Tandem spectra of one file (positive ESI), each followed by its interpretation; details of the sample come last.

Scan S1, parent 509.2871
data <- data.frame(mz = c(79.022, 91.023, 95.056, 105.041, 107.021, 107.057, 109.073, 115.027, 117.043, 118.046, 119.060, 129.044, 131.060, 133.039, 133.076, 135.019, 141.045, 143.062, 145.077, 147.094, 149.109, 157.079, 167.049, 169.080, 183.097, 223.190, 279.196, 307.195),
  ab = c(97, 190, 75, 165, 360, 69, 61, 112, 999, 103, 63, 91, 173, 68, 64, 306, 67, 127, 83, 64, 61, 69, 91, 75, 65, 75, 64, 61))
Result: Fragments with one fitting formula: 141.045 C9H5N2+, 133.076 C8H9N2+, 131.060 C8H7N2+, 129.044 C8H5N2+. Elutes at 3.5 min.

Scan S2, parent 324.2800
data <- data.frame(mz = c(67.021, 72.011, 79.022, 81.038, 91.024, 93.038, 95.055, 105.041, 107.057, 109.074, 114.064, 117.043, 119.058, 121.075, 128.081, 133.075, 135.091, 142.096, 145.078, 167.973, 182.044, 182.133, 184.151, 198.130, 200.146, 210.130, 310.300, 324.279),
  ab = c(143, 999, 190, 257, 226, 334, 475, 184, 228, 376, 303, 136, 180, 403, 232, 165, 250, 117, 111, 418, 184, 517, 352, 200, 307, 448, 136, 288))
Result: No confident match or formula. Elutes at 3.4 min.

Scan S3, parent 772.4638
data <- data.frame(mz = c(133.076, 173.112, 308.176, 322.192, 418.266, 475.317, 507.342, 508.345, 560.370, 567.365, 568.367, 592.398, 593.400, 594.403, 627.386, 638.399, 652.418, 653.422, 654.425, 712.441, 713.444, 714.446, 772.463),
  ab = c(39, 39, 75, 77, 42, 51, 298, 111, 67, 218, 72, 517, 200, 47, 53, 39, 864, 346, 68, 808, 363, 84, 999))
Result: Mass differences fit C2H4O2 to 712.441, C6H12O6 to 592.398. Elutes at 3.5 min.

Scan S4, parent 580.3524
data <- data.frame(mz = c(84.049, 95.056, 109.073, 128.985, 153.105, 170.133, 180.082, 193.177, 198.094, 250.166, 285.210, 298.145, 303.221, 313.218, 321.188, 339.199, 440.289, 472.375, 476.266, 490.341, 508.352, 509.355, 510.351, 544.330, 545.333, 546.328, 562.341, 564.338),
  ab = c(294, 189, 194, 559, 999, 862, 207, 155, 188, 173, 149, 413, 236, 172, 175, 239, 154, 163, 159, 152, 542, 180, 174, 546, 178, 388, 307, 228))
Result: Mass differences fit H2O to 562.341, 2 H2O to 544.330. Elutes at 3.9 min.

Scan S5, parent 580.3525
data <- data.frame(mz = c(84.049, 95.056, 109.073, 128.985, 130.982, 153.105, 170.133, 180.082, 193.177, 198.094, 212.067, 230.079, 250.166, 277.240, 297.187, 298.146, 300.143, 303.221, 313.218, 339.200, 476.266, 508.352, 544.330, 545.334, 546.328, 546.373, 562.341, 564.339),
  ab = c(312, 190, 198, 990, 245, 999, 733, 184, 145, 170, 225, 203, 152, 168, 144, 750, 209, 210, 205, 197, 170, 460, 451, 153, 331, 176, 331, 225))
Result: Mass differences fit H2O to 562.341, 2 H2O to 544.330. Elutes at 3.9 min.

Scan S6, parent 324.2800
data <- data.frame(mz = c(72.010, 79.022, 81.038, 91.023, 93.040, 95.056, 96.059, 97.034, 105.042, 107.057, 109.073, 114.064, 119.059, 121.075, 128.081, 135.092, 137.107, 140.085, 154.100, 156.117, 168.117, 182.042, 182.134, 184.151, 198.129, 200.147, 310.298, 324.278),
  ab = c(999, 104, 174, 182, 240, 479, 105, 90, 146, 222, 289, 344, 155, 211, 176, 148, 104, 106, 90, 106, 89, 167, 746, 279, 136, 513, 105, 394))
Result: Not annotated. Elutes at 3.4 min.

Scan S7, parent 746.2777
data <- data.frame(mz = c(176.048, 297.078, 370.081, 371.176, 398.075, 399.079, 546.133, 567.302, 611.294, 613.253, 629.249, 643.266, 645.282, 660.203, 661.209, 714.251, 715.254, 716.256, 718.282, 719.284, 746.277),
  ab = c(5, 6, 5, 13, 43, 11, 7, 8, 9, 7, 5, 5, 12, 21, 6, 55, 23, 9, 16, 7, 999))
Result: Mass differences fit CO to 718.282, CH4O to 714.251. Elutes at 3.3 min.

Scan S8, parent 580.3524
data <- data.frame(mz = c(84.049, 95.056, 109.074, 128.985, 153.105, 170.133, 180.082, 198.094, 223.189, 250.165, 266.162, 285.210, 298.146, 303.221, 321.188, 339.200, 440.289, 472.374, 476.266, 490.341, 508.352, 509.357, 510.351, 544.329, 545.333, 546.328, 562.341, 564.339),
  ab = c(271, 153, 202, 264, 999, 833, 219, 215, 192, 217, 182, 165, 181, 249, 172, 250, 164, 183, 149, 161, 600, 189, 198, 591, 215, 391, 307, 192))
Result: Mass differences fit H2O to 562.341, 2 H2O to 544.329. Elutes at 3.8 min.

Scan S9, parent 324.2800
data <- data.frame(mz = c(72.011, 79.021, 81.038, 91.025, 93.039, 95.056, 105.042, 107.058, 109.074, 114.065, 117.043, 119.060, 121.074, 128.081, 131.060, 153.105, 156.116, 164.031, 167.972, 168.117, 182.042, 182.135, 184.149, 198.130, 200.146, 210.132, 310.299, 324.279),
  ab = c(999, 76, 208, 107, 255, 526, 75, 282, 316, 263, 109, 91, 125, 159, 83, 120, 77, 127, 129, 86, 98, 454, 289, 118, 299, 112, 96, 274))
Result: No annotation. Elutes at 3.4 min.

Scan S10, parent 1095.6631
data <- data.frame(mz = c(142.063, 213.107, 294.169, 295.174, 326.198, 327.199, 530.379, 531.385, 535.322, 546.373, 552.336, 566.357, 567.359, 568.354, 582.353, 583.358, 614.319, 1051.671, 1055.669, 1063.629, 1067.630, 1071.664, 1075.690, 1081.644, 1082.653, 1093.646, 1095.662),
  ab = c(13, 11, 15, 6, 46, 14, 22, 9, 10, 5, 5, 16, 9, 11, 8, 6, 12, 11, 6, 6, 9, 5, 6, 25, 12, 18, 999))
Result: Mass differences fit C2H4 to 1067.630, CO2 to 1051.671. Elutes at 3.5 min.

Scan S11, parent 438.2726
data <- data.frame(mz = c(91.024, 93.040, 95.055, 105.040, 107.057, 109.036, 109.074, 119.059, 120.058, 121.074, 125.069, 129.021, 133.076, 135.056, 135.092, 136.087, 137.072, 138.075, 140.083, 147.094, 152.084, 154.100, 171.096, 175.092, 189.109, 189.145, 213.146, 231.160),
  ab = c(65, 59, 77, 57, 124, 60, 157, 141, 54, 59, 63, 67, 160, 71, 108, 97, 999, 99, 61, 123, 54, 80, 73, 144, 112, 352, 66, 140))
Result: Fragments with one fitting formula: 135.092 C8H11N2+, 133.076 C8H9N2+. Elutes at 3.4 min.

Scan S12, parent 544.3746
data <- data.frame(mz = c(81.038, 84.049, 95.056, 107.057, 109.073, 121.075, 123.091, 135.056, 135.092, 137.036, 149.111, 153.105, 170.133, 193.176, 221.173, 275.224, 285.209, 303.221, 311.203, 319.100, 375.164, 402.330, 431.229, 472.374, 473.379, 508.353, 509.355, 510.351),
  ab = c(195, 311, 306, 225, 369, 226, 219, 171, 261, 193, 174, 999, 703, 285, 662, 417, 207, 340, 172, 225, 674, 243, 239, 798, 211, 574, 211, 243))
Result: Mass differences fit 2 H2O to 508.353. Fragments with one fitting formula: 135.092 C8H11N2+. Elutes at 3.3 min.

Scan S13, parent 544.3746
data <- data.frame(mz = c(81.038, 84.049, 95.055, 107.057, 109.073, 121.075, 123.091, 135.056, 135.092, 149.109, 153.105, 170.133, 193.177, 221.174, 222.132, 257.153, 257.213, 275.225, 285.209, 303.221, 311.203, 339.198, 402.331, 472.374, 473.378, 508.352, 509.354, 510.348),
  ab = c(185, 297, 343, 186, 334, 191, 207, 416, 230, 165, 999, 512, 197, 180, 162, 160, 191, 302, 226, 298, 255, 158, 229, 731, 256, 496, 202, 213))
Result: Mass differences fit 2 H2O to 508.352. Fragments with one fitting formula: 135.092 C8H11N2+. Elutes at 3.3 min.

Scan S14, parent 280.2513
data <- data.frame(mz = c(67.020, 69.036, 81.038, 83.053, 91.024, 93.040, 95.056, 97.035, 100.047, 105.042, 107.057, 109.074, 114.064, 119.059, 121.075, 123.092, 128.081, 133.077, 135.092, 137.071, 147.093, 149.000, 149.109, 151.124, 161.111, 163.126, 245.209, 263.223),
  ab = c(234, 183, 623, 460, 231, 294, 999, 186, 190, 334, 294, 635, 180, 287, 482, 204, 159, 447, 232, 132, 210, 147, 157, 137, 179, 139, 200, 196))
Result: Fragments with one fitting formula: 135.092 C8H11N2+, 123.092 C7H11N2+. Elutes at 3.9 min.

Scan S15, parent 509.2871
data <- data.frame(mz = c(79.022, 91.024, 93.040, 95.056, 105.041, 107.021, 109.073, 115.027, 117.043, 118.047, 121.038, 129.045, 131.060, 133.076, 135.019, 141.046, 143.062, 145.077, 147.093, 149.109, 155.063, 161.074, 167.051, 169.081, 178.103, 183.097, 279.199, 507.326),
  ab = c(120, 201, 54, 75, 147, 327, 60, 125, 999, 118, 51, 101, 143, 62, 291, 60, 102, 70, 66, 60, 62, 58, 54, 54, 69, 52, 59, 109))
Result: Fragments with one fitting formula: 133.076 C8H9N2+, 131.060 C8H7N2+, 129.045 C8H5N2+. Elutes at 3.5 min.

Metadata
Organism or sample type: Moorena bouillonii
Acquired on: impact HD
Shrimp association: nonshrimp
Material: cyanobacterial biomass
Setting: Guam
Extract: dichloromethane-methanol (2:1)
Latitude and longitude as deposited: 13.44 N, 144.64 E
Data set: Moorena bouillonii extracts
